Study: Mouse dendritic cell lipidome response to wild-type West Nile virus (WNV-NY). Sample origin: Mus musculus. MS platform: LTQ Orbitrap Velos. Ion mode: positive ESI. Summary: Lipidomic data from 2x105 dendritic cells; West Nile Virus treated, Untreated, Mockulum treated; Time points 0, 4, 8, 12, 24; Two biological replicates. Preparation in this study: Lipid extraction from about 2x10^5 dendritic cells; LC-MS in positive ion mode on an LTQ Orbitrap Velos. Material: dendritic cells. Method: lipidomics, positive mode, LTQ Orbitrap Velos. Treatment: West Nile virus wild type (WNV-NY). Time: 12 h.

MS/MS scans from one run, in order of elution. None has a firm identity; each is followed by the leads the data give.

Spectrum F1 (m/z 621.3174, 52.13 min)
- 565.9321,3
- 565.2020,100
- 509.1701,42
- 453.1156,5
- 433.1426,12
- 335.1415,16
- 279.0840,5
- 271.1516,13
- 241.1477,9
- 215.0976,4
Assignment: The ion is C33H51O7P2+. This scan alone may not settle the call. Much of the strong signal is not assigned to this ion.

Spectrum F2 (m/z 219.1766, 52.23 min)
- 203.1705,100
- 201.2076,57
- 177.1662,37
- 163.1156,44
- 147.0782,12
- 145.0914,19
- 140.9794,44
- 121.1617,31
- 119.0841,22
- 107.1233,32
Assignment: Losses from the precursor: C2H2O to 177.1662, C4H8 to 163.1156. No confident formula. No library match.

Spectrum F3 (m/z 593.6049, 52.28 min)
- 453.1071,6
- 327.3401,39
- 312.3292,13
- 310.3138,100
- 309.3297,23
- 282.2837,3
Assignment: Likely CCCCCCCCCCCCCCCCCC(=O)NCCNC(=O)CCCCCCCCCCCCCCCCC or a close isomer (C38H76N2O2, [M+H]+). Estimated probability 0.73.
Structure candidates for C38H76N2O2 [M+H]+, most likely first: CCCCCCCCCCCCCCCCCC(=O)NCCNC(=O)CCCCCCCCCCCCCCCCC, p=0.73; not listed, p=0.27
Peak formulas, by exact mass: m/z 309.3297 C20H41N2+; m/z 310.3138 C20H40NO+; m/z 312.3292 C20H42NO+; m/z 327.3401 C20H43N2O+

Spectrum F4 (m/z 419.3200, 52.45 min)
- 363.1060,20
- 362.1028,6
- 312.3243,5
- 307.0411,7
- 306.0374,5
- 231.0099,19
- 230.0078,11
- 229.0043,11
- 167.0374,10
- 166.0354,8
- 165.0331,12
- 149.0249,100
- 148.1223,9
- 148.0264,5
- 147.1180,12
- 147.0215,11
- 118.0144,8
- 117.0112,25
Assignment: Likely formula C26H42O4 ([M+H]+, ion C26H43O4+). Likely class: Benzene and substituted derivatives. This scan alone may not settle the call. Estimated probability 0.70.
Peak formulas, by exact mass: m/z 147.1180 C11H15+; m/z 149.0249 C8H5O3+; m/z 167.0374 C8H7O4+

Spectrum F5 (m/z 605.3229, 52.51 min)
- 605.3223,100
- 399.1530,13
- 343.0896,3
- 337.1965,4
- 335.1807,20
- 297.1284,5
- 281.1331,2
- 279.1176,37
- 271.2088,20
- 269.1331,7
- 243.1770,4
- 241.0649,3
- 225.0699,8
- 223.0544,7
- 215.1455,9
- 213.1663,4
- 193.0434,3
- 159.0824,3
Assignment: [M+H]+ of C33H50O6P2; best candidate, uncertain: Bis (2,4-di-tert-butylphenyl) pentaerythritol diphosphite, CC(C)(C)c1ccc(OP2OCC3(CO2)COP(Oc2ccc(C(C)(C)C)cc2C(C)(C)C)OC3)c(C(C)(C)C)c1. This scan alone may not settle the call. Estimated probability 0.63.
Structure candidates for C33H50O6P2 [M+H]+, most likely first: Bis (2,4-di-tert-butylphenyl) pentaerythritol diphosphite, CC(C)(C)c1ccc(OP2OCC3(CO2)COP(Oc2ccc(C(C)(C)C)cc2C(C)(C)C)OC3)c(C(C)(C)C)c1, p=0.63; not listed, p=0.37
Peak formulas, by exact mass: m/z 159.0824 C11H11O+; m/z 213.1663 C16H21+; m/z 215.1455 C15H19O+; m/z 243.1770 C17H23O+; m/z 271.2088 C19H27O+; m/z 337.1965 C19H30O3P+; m/z 343.0896 C15H21O5P2+; m/z 399.1530 C19H29O5P2+; m/z 605.3223 C33H51O6P2+ precursor

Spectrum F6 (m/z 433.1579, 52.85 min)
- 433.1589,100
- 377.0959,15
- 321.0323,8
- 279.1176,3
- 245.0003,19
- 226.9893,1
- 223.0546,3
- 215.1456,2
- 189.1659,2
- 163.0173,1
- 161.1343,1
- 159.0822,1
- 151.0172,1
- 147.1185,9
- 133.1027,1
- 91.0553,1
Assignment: Losses from the precursor: C4H8 to 377.0959. Candidate ion formulas, none certain: C20H25N4O5S+ (score 0.18, explains 100%). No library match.

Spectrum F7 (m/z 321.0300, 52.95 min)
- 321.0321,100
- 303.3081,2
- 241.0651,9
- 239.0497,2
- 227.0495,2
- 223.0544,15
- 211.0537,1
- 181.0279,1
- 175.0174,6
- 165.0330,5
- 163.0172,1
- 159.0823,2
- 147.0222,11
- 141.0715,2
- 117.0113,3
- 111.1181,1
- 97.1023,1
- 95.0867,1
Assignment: Reads as metal adduct ion. Estimated probability 0.52.

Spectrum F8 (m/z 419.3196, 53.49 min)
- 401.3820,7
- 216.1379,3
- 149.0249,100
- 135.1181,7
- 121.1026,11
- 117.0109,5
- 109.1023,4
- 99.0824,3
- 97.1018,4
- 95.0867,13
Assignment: Likely formula C26H42O4 ([M+H]+, ion C26H43O4+). Estimated probability 0.71.
Peak formulas, by exact mass: m/z 95.0867 C7H11+; m/z 97.1018 C7H13+; m/z 121.1026 C9H13+; m/z 135.1181 C10H15+; m/z 149.0249 C8H5O3+
